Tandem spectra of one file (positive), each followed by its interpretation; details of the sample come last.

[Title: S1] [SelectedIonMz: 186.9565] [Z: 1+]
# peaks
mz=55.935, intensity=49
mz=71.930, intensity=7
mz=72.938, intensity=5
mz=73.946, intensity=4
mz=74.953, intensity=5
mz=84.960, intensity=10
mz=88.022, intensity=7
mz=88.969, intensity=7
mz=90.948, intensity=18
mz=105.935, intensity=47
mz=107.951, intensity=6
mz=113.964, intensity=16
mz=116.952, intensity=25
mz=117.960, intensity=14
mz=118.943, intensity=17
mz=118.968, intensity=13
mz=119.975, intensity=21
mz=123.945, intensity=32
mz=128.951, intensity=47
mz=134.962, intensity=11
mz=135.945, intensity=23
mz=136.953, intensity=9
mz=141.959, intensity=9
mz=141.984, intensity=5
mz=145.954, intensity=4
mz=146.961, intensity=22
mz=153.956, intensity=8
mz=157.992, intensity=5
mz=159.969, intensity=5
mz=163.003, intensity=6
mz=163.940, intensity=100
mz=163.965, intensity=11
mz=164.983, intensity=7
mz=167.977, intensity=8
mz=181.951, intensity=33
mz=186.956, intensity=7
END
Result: Reads as inorganic or metal-containing ion. (p = 0.80). It comes off at 53 s.

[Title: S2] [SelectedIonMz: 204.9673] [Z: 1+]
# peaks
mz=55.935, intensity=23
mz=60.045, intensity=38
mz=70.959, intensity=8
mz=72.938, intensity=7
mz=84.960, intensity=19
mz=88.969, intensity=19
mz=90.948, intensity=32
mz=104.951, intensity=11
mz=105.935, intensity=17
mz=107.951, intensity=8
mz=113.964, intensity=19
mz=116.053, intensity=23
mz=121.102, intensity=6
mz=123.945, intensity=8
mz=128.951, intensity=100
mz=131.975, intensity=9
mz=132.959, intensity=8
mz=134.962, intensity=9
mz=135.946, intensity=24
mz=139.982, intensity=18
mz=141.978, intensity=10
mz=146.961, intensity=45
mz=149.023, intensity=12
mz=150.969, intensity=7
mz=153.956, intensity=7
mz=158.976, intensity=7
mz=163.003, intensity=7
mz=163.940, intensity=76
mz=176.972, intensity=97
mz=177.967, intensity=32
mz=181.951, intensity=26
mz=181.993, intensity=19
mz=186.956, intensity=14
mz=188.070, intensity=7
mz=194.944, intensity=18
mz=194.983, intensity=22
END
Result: Reads as inorganic or metal-containing ion. (p = 0.80). It comes off at 54 s.

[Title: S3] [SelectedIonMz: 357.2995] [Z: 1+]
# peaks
mz=55.055, intensity=30, ion=C4H7+
mz=57.071, intensity=47, ion=C4H9+
mz=67.055, intensity=25, ion=C5H7+
mz=69.071, intensity=51, ion=C5H9+
mz=71.086, intensity=33, ion=C5H11+
mz=73.047, intensity=16
mz=81.070, intensity=53, ion=C6H9+
mz=83.086, intensity=55, ion=C6H11+
mz=84.960, intensity=10
mz=85.102, intensity=24, ion=C6H13+
mz=91.058, intensity=12
mz=93.070, intensity=10, ion=C7H9+
mz=95.086, intensity=52, ion=C7H11+
mz=97.065, intensity=23, ion=C6H9O+
mz=97.102, intensity=43, ion=C7H13+
mz=107.086, intensity=21, ion=C8H11+
mz=109.101, intensity=37, ion=C8H13+
mz=111.081, intensity=21, ion=C7H11O+
mz=111.117, intensity=28, ion=C8H15+
mz=113.060, intensity=21, ion=C6H9O2+
mz=121.101, intensity=55, ion=C9H13+
mz=123.117, intensity=20, ion=C9H15+
mz=135.117, intensity=61, ion=C10H15+
mz=139.112, intensity=20, ion=C9H15O+
mz=149.132, intensity=44, ion=C11H17+
mz=163.149, intensity=25, ion=C12H19+
mz=247.242, intensity=86, ion=C18H31+
mz=248.245, intensity=10
mz=265.253, intensity=100, ion=C18H33O+
mz=266.257, intensity=11
mz=297.279, intensity=48, ion=C19H37O2+
mz=309.902, intensity=19
mz=315.840, intensity=23
mz=316.838, intensity=11
mz=333.851, intensity=19
mz=334.851, intensity=12
END
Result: Tentatively methyl 9-acetyloxyoctadecanoate, CCCCCCCCCC(CCCCCCCC(=O)OC)OC(C)=O or a related isomer (C21H40O4, [M+H]+). Class: Fatty Acyls. (p = 0.51). It comes off at 54 s.
Candidates for C21H40O4 [M+H]+, with the chance of each: methyl 3-acetyloxyoctadecanoate, CCCCCCCCCCCCCCCC(CC(=O)OC)OC(C)=O: 10%; methyl 9-acetyloxyoctadecanoate, CCCCCCCCCC(CCCCCCCC(=O)OC)OC(C)=O: 9%; methyl 10-acetyloxyoctadecanoate, CCCCCCCCC(CCCCCCCCC(=O)OC)OC(C)=O: 8%; methyl 5-acetyloxyoctadecanoate, CCCCCCCCCCCCCC(CCCC(=O)OC)OC(C)=O: 8%; methyl 7-acetyloxyoctadecanoate, CCCCCCCCCCCC(CCCCCC(=O)OC)OC(C)=O: 5%; something else: 60%

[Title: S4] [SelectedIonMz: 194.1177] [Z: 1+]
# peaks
mz=58.066, intensity=13, ion=C3H8N+
mz=67.055, intensity=4, ion=C5H7+
mz=69.071, intensity=3, ion=C5H9+
mz=81.034, intensity=4, ion=C5H5O+
mz=81.070, intensity=7, ion=C6H9+
mz=89.060, intensity=19
mz=91.055, intensity=3, ion=C7H7+
mz=93.070, intensity=5, ion=C7H9+
mz=95.050, intensity=3, ion=C6H7O+
mz=95.086, intensity=7, ion=C7H11+
mz=97.065, intensity=2, ion=C6H9O+
mz=107.086, intensity=4, ion=C8H11+
mz=109.101, intensity=3, ion=C8H13+
mz=118.963, intensity=5
mz=119.086, intensity=3, ion=C9H11+
mz=121.101, intensity=4, ion=C9H13+
mz=125.964, intensity=4
mz=128.951, intensity=6
mz=133.086, intensity=4
mz=133.101, intensity=3, ion=C10H13+
mz=135.044, intensity=34, ion=C8H7O2+
mz=135.117, intensity=3, ion=C10H15+
mz=136.047, intensity=3
mz=141.970, intensity=11
mz=141.979, intensity=6
mz=149.060, intensity=2, ion=C9H9O2+
mz=149.133, intensity=3
mz=155.975, intensity=3
mz=164.984, intensity=2
mz=169.974, intensity=18
mz=170.914, intensity=3
mz=170.973, intensity=19
mz=176.933, intensity=3
mz=176.972, intensity=13
mz=188.925, intensity=4
mz=194.118, intensity=100, ion=precursor
END
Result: Ion C11H16NO2+, likely [M+H]+ of C11H15NO2; structure open. (p = 0.79). It comes off at 54 s.
Candidates for C11H15NO2 [M+H]+, with the chance of each: 3,4-Methylenedioxy-N-methylamphetamine (MDMA), CNC(C)Cc1ccc2c(c1)OCO2: 7%; 1,3-Benzodioxolylbutanamine, CCC(N)Cc1ccc2c(c1)OCO2: 4%; something else: 89%

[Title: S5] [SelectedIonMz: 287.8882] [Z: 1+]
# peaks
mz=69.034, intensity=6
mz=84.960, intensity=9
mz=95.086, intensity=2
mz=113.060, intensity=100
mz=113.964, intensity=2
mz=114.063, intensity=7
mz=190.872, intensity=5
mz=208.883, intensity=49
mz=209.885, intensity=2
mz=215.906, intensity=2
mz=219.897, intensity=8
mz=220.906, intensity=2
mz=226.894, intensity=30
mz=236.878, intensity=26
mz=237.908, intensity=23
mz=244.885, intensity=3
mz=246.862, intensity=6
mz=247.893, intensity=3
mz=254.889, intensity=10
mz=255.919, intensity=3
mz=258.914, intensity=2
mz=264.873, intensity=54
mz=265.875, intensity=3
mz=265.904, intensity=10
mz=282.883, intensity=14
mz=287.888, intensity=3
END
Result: Reads as inorganic or metal-containing ion. (p = 0.80). It comes off at 53 s.

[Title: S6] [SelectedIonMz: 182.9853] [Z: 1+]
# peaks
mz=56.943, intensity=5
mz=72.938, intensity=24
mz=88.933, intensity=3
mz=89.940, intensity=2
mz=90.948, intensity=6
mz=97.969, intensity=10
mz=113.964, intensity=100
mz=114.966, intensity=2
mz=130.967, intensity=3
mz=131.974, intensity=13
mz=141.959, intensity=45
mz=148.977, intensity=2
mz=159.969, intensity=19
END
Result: Reads as inorganic or metal-containing ion. (p = 0.80). It comes off at 54 s.

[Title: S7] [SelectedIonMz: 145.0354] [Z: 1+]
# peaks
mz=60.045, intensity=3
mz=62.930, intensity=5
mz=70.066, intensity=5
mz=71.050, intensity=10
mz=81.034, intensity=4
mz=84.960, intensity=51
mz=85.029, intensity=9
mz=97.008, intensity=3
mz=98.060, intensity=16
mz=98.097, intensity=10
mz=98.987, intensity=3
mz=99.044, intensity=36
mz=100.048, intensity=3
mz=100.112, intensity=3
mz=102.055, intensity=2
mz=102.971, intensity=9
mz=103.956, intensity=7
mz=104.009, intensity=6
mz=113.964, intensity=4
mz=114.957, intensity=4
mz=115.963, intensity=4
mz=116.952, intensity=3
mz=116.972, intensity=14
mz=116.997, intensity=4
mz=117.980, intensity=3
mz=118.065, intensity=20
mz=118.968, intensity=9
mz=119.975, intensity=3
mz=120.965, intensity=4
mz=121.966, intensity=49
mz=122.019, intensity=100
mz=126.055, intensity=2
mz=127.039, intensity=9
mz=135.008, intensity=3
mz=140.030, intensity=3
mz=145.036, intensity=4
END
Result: No formula scored well. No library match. It comes off at 53 s.

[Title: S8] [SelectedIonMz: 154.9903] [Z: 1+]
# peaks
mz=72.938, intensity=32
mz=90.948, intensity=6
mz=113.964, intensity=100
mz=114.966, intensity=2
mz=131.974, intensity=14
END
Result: Reads as inorganic or metal-containing ion. (p = 0.80). It comes off at 54 s.

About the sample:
Instrument: Q Exactive
Study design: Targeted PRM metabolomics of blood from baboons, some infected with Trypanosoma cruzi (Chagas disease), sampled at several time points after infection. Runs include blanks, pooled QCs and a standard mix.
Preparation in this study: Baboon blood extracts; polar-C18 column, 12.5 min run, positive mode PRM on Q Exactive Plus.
This injection: method: polar-C18, positive PRM, Q Exactive Plus; run type: standard
Dataset: Massive UTEP BB Pos PRM 04192019
MassIVE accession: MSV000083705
